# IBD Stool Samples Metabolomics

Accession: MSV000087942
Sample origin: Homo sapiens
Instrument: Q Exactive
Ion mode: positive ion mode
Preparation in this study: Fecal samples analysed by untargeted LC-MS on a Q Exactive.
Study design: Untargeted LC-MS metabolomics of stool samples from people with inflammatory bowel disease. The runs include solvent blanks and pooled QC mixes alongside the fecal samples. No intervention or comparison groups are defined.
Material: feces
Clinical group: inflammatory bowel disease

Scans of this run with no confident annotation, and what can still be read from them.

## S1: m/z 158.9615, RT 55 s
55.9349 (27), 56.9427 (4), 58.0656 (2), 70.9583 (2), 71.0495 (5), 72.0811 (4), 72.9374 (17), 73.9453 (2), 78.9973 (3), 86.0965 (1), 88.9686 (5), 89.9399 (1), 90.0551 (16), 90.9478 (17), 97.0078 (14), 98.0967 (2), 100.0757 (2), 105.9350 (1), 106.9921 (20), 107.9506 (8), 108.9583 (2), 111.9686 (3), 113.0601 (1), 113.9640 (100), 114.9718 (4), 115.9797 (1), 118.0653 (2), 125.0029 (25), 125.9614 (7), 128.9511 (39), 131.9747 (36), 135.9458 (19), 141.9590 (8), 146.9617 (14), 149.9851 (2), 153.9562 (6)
Likely inorganic or metal-containing ion.

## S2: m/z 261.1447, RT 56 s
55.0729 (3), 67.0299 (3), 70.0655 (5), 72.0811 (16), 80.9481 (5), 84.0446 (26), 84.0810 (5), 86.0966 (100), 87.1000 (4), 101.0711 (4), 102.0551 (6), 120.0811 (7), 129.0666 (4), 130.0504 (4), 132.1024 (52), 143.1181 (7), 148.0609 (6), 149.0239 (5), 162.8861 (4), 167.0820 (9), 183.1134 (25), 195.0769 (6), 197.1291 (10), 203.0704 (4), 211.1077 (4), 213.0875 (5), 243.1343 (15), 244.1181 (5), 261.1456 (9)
Ion C11H21N2O5+, likely [M+H]+ of C11H20N2O5; structure open. This scan alone may not settle the call.
Peak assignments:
  70.0655 C4H8N+
  72.0811 C4H10N+
  84.0446 C4H6NO+
  84.0810 C5H10N+
  86.0966 C5H12N+
  102.0551 C4H8NO2+
  120.0811 C8H10N+
  129.0666 C5H9N2O2+
  132.1024 C6H14NO2+
  143.1181 C7H15N2O+
  148.0609 C5H10NO4+
  167.0820 C8H11N2O2+
  183.1134 C9H15N2O2+
  195.0769 C9H11N2O3+
  197.1291 C10H17N2O2+
  213.0875 C9H13N2O4+
  243.1343 C11H19N2O4+
  244.1181 C11H18NO5+
  261.1456 C11H21N2O5+ precursor
Ranked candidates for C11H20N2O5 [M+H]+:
  gamma-Glutamylleucine, CC(C)CC(NC(=O)CCC(N)C(=O)O)C(=O)O: 7%
  gamma-Glu-Ile, CCC(C)C(NC(=O)CCC(N)C(=O)O)C(=O)O: 5%
  none of these: 88%

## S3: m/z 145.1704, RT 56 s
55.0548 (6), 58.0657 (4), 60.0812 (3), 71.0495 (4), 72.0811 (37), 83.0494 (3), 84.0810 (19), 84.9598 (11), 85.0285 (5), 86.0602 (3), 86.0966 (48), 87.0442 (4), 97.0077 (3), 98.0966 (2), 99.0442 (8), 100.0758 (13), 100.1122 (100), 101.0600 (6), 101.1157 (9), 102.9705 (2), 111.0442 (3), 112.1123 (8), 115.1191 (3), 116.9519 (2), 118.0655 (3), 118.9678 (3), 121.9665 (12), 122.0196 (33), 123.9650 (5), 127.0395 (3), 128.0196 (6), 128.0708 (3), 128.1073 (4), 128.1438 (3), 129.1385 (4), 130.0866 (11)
Ion C8H21N2+, likely [M+H]+ of C8H20N2; structure open. Class: Organonitrogen compounds.
Peak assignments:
  55.0548 C4H7+
  72.0811 C4H10N+
  86.0966 C5H12N+
  100.1122 C6H14N+

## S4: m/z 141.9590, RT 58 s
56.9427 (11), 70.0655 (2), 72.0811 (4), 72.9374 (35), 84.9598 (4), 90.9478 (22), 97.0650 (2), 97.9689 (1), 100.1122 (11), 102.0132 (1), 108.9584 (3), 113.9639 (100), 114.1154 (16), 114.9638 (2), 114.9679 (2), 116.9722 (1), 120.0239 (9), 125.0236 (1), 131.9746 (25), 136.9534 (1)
Likely inorganic or metal-containing ion.

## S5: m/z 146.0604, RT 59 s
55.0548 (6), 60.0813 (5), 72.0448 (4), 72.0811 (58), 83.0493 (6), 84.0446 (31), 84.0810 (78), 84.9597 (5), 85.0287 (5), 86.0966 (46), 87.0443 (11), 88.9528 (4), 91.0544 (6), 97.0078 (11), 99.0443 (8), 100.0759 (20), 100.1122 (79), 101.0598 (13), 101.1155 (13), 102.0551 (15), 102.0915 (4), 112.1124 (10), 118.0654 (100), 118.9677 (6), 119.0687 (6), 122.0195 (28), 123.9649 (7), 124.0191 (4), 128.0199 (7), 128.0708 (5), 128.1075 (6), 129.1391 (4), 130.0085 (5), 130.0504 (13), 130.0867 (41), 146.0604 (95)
The ion is C9H8NO+. This scan alone may not settle the call. Some main peaks are unassigned, so the spectrum may be mixed.

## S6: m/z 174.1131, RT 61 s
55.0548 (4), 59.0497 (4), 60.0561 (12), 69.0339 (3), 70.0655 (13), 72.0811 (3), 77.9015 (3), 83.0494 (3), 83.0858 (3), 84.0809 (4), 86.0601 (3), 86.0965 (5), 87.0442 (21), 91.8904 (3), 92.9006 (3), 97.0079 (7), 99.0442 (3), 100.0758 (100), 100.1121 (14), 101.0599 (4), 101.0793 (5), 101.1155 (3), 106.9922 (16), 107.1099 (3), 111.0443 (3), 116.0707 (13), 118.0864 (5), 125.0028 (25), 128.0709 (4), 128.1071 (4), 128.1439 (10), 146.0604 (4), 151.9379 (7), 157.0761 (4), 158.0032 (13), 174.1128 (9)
Ion C8H16NO3+, likely [M+H]+ of C8H15NO3; structure open.
Peak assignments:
  70.0655 C4H8N+
  86.0965 C5H12N+
  87.0442 C4H7O2+
  100.0758 C5H10NO+
  100.1121 C6H14N+
  116.0707 C5H10NO2+
  118.0864 C5H12NO2+
  128.1071 C7H14NO+
  174.1128 C8H16NO3+ precursor

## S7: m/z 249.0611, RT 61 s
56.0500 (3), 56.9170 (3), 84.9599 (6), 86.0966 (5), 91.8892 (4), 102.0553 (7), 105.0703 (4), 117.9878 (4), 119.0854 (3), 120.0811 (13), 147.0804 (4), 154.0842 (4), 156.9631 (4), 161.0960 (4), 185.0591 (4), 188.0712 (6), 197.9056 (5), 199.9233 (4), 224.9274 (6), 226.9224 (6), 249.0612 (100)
By mass alone: 102.0553 C4H8NO2+, 56.0500 C3H6N+.

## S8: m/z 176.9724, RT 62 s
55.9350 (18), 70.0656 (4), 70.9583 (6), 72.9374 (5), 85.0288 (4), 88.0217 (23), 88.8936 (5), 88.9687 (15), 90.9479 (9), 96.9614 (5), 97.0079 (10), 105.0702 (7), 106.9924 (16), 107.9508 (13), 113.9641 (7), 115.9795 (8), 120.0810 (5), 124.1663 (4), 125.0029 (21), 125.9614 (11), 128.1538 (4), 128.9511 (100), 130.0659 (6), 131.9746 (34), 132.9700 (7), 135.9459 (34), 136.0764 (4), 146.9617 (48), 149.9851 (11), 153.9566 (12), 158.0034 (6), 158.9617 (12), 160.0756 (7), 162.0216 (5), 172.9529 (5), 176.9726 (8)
Likely inorganic or metal-containing ion.

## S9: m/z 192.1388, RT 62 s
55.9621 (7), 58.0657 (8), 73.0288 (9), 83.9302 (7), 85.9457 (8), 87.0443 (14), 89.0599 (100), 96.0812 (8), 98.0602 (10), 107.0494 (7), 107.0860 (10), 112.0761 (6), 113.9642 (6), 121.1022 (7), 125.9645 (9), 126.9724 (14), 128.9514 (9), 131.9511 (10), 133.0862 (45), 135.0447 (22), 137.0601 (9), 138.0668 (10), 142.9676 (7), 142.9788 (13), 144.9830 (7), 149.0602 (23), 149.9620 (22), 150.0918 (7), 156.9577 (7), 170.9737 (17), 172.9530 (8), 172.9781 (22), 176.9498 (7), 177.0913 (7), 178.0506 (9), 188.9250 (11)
The ion is C12H18NO+. This scan alone may not settle the call. Some main peaks are unassigned, so the spectrum may be mixed.

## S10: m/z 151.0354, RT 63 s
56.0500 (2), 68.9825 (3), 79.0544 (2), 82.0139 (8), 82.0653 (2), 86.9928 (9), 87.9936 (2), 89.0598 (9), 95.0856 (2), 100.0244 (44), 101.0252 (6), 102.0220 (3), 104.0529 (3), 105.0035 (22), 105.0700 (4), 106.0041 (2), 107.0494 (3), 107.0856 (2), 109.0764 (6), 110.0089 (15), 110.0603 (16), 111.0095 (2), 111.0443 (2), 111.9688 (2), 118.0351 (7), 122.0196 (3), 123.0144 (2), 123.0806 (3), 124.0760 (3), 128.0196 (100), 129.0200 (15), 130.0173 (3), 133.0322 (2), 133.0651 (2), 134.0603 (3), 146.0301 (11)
Likely magnesium adduct ion: MgC5H7N2O2+.

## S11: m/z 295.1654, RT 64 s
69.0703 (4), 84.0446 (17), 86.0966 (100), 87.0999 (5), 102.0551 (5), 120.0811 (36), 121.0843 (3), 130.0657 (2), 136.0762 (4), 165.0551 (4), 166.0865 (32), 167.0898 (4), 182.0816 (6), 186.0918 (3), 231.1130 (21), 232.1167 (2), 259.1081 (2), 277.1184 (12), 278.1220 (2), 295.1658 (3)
[M+H]+ of C15H22N2O4; a weak lead is H-Leu-Tyr-OH, CC(C)CC(N)C(=O)NC(Cc1ccc(O)cc1)C(=O)O or something close to it.
Peak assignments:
  69.0703 C5H9+
  84.0446 C4H6NO+
  86.0966 C5H12N+
  102.0551 C4H8NO2+
  120.0811 C8H10N+
  165.0551 C9H9O3+
  166.0865 C9H12NO2+
  182.0816 C9H12NO3+
  231.1130 C13H15N2O2+
  295.1658 C15H23N2O4+ precursor
Ranked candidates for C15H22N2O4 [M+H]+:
  H-Leu-Tyr-OH, CC(C)CC(N)C(=O)NC(Cc1ccc(O)cc1)C(=O)O: 55%
  Ile-Tyr, CCC(C)C(N)C(=O)NC(Cc1ccc(O)cc1)C(=O)O: 11%
  none of these: 34%

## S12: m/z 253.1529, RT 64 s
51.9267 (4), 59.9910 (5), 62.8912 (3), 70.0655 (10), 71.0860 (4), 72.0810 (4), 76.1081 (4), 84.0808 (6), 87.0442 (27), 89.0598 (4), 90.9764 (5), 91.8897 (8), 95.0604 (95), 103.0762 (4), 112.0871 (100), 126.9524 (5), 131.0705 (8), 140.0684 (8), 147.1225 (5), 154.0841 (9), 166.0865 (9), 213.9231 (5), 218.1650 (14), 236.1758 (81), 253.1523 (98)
Best ion formula, uncertain: C11H22N2NaO3+.

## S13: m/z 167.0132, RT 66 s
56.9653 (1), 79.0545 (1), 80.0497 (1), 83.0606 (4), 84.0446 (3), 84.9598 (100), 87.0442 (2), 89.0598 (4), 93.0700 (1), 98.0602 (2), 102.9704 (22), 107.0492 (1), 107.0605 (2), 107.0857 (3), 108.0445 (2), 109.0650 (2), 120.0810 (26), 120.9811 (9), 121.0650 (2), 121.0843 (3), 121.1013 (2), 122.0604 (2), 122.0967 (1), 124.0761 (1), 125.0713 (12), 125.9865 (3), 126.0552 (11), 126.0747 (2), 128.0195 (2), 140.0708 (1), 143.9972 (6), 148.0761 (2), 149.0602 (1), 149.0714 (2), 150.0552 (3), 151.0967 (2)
Likely calcium adduct ion: CaC5H7N2O2+.

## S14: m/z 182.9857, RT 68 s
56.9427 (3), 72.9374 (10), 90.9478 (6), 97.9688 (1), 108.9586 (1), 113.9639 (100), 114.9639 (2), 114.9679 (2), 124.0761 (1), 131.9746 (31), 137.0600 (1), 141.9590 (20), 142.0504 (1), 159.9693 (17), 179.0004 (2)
Likely inorganic or metal-containing ion.

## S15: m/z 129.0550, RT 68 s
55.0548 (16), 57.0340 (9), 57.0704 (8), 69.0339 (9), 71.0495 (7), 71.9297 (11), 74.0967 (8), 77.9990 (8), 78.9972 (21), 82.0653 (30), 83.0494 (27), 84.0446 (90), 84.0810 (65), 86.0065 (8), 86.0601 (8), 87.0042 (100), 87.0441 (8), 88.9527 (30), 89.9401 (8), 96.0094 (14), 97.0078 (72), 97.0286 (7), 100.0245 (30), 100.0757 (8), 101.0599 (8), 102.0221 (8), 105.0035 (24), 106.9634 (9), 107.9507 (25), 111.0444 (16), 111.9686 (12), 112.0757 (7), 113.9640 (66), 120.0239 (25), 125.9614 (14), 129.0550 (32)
Neutral losses: H2O to 111.0444, CH2O2 to 83.0494, C2H2O3 to 55.0548. By mass alone: 111.0444 C6H7O2+, 101.0599 C5H9O2+, 97.0286 C5H5O2+, 87.0441 C4H7O2+, 84.0446 C4H6NO+, 83.0494 C5H7O+, 71.0495 C4H7O+, 69.0339 C4H5O+, 57.0704 C4H9+, 57.0340 C3H5O+, 55.0548 C4H7+.

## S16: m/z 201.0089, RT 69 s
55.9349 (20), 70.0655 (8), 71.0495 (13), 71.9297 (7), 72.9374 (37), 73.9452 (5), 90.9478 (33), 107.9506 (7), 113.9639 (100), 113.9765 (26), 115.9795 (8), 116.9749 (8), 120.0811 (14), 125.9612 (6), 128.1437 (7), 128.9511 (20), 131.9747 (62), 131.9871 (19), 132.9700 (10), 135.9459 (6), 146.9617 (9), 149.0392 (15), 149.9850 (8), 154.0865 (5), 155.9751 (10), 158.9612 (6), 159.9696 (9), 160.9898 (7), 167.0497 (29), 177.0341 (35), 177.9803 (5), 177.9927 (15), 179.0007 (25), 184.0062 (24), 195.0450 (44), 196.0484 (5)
Likely inorganic or metal-containing ion.
